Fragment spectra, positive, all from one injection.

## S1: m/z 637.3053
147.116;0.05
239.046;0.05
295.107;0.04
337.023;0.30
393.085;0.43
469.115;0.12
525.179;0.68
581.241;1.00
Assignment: Tentatively CC(C)(C)c1ccc(OP2(=O)OCC3(CO2)COP(=O)(Oc2ccc(C(C)(C)C)cc2C(C)(C)C)OC3)c(C(C)(C)C)c1 (C33H50O8P2, [M+H]+). A better scan would help confirm this. tR 630 s.
Peak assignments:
147.116 = C11H15+
239.046 = C11H12O4P+
337.023 = C11H15O8P2+
393.085 = C15H23O8P2+
469.115 = C21H27O8P2+
525.179 = C25H35O8P2+
581.241 = C29H43O8P2+ loss of C4H8
Chance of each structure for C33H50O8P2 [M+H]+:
CC(C)(C)c1ccc(OP2(=O)OCC3(CO2)COP(=O)(Oc2ccc(C(C)(C)C)cc2C(C)(C)C)OC3)c(C(C)(C)C)c1 (0.60)
something else (0.40)

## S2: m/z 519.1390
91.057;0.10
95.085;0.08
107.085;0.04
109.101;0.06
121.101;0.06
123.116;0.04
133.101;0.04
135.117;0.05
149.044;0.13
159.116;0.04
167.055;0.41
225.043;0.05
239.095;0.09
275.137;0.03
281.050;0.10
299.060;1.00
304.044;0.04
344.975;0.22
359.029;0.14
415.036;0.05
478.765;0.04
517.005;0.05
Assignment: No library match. No confident formula. Fragments with one fitting formula: 149.044 C5H9O5+, 135.117 C10H15+, 121.101 C9H13+, 109.101 C8H13+, 95.085 C7H11+. tR 640 s.

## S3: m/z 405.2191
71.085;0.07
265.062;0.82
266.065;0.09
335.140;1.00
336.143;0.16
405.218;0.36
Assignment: Ion C23H34O4P+, likely [M+H]+ of C23H33O4P; structure open. Likely class: Organic phosphoric acids and derivatives. tR 637 s.
Peak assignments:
71.085 = C5H11+
265.062 = C13H14O4P+
335.140 = C18H24O4P+ loss of C5H10
405.218 = precursor
Chance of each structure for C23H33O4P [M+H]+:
CCC(C)(C)c1ccc(OP(=O)(OC)Oc2ccc(C(C)(C)CC)cc2)cc1 (in silico) (0.17)
something else (0.83)

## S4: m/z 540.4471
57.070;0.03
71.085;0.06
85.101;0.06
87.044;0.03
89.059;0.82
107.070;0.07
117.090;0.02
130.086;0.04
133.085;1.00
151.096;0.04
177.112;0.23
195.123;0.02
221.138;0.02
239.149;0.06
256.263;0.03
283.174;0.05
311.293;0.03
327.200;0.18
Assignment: [M+NH4]+ of C28H58O8; a weak lead is CCCCCCCCCCCCCCOCCOCCOCCOCCOCCOCCOCCO or something close to it. Likely class: Organooxygen compounds. tR 642 s.
Peak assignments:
71.085 = C5H11+
85.101 = C6H13+
107.070 = C4H11O3+
239.149 = C10H23O6+
283.174 = C12H27O7+
327.200 = C14H31O8+
Chance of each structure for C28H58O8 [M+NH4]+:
CCCCCCCCCCCCCCOCCOCCOCCOCCOCCOCCOCCO (0.58)
something else (0.42)

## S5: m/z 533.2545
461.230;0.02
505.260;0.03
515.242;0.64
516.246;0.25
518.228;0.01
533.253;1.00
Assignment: Tentative composition C33H33N4O3+. tR 648 s.
Peak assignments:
515.242 = C33H31N4O2+ loss of H2O
533.253 = precursor

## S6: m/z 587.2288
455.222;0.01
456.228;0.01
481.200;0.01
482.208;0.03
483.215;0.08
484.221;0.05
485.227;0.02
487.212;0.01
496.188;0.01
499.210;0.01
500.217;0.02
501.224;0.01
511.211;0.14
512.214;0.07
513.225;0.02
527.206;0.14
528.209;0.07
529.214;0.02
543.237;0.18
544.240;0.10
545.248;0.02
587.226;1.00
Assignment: Tentative composition C35H31N4O5+. A better scan would help confirm this. tR 648 s.
Peak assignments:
455.222 = C31H27N4+
496.188 = C34H26NO3+ loss of CH5N3O2
499.210 = C32H27N4O2+ loss of C3H4O3
511.211 = C33H27N4O2+ loss of C2H4O3
527.206 = C33H27N4O3+ loss of C2H4O2
543.237 = C34H31N4O3+ loss of CO2
587.226 = precursor
Chance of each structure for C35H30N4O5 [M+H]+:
C=CC1=C(C)c2cc3[nH]c(c(C=CC(=O)O)c3C)c3c4nc(cc5[nH]c(cc1n2)c(C)c5C=C)C(C)=C4C(=O)C3C(=O)OC (0.27)
something else (0.73)

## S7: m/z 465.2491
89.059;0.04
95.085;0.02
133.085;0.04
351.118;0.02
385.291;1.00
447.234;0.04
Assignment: Tentative composition C20H42NaO8S+. tR 652 s.
Peak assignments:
385.291 = C20H42NaO5+ loss of SO3

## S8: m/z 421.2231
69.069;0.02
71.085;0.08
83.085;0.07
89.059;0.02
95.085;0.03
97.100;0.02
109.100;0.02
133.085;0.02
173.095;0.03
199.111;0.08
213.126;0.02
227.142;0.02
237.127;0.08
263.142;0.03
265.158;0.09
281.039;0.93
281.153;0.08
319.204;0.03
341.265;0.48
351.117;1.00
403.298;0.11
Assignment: Ion formula C18H38NaO7S+; adduct and structure open. A better scan would help confirm this. Much of the strong signal is not assigned to this ion. tR 646 s.

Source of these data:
Source given for the study: environmental samples
Instrument: LTQ Orbitrap Elite
Material: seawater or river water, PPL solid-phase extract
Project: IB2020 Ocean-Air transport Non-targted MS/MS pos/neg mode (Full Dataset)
